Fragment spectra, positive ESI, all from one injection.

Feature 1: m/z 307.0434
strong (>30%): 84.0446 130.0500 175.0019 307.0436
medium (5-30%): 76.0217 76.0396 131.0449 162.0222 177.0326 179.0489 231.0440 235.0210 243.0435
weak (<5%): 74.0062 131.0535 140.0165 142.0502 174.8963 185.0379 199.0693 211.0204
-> Tentative composition C10H12KN4O5+. This ion alone may not settle the call. Elutes at 16 s.

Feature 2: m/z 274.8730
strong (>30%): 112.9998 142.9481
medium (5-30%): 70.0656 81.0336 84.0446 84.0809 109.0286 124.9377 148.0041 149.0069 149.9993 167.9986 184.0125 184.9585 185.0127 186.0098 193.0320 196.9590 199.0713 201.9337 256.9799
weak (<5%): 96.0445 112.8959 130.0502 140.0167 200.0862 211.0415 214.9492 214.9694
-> Likely inorganic or metal-containing ion. A better scan would help confirm this. Elutes at 15 s.

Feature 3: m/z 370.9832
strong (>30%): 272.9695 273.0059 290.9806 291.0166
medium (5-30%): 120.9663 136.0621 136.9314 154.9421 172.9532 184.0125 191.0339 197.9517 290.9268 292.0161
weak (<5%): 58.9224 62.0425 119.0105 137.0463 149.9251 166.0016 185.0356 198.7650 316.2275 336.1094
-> Likely inorganic or metal-containing ion. Elutes at 19 s.

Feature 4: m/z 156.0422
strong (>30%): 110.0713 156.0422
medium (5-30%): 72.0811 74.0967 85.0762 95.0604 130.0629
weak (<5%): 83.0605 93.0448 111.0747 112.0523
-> Likely inorganic or metal-containing ion. A better scan would help confirm this. Elutes at 14 s.

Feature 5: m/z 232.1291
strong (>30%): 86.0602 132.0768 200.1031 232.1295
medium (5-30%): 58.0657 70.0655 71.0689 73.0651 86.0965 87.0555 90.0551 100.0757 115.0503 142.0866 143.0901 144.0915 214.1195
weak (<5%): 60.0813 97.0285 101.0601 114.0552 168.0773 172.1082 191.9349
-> Likely formula C9H17N3O4 ([M+H]+, ion C9H18N3O4+). Class: Carboxylic acids and derivatives. Elutes at 23 s.

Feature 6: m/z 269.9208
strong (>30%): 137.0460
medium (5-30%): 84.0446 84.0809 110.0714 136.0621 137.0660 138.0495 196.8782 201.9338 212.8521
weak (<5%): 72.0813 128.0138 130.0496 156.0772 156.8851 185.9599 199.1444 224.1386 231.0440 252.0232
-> Likely inorganic or metal-containing ion. A better scan would help confirm this. Elutes at 15 s.

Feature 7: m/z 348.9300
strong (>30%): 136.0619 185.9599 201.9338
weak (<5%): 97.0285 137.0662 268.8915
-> Likely inorganic or metal-containing ion. Elutes at 17 s.

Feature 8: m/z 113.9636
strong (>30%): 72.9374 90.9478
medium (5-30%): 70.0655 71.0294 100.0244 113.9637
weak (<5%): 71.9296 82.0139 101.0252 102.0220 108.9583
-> Reads as iron adduct ion (FeC2H4NO+). Elutes at 13 s.

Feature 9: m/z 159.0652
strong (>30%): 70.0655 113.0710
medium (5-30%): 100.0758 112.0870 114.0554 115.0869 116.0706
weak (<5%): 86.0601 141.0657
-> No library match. No confident formula. Fragments with one fitting formula: 114.0554 C5H8NO2+, 113.0710 C5H9N2O+. Elutes at 14 s.

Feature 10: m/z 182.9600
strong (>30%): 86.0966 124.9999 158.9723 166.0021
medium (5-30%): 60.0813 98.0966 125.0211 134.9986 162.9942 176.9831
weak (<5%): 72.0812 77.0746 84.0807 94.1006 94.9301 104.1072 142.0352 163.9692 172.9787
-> Likely inorganic or metal-containing ion. A better scan would help confirm this. Elutes at 13 s.

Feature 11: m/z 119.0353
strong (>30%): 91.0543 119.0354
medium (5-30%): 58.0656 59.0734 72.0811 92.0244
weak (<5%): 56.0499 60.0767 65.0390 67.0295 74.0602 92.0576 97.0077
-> Composition C5H3N4+; not identified further. This ion alone may not settle the call. Elutes at 21 s.

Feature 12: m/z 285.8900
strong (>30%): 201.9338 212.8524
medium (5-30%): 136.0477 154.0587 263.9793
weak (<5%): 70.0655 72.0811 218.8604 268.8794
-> Likely inorganic or metal-containing ion. Elutes at 15 s.

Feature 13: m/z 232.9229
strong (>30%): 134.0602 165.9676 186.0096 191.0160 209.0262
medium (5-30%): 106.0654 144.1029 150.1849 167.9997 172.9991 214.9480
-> Likely inorganic or metal-containing ion. A better scan would help confirm this. Elutes at 14 s.

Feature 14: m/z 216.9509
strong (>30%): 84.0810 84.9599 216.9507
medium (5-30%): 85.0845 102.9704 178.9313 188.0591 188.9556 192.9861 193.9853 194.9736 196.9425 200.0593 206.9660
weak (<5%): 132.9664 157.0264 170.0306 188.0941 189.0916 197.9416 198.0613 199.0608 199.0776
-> Likely inorganic or metal-containing ion. Elutes at 13 s.

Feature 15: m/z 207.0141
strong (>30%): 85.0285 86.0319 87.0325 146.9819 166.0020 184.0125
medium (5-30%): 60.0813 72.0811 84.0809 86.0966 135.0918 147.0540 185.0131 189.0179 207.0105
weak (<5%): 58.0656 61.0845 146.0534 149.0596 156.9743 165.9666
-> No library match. No confident formula. Elutes at 16 s.

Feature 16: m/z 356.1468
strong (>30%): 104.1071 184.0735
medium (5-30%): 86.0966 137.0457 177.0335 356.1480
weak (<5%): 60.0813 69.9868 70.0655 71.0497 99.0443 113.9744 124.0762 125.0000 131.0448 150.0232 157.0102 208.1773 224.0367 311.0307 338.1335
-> Tentatively the lipid LPC 5:1;O (C13H26NO8P, [M+H]+). Elutes at 23 s.

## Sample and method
Source: Mus musculus
Mass spectrometer: Q Exactive
Preparation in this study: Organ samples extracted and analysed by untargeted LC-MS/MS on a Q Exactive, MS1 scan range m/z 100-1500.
Sample: material: heart; sex: female
Data set: ABX 3D Mouse Plates 22-28
